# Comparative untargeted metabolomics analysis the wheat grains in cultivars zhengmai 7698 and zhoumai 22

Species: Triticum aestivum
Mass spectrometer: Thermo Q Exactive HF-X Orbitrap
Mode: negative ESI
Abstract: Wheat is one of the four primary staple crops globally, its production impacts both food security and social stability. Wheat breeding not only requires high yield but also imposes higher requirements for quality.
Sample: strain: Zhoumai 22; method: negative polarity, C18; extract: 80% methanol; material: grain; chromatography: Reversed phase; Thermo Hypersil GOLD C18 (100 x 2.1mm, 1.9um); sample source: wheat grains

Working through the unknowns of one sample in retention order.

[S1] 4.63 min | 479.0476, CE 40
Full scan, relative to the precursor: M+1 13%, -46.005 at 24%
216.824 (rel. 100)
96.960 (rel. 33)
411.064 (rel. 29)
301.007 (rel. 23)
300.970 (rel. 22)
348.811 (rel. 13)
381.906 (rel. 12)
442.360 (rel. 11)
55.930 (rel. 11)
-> Likely inorganic or metal-containing ion.

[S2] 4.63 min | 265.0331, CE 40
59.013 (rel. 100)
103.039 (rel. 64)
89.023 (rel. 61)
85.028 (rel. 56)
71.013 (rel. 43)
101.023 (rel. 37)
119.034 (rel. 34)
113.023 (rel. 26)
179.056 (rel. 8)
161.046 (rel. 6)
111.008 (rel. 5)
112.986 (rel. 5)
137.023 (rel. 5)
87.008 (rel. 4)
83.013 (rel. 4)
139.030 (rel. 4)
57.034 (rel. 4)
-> Formula: undetermined. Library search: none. The spectrum may be mixed.

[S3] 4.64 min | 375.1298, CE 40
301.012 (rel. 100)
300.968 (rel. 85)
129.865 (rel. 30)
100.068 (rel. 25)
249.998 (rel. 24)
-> Ion formula probably C16H23O10-. Some main peaks are unassigned, so the spectrum may be mixed. The spectrum may be mixed.
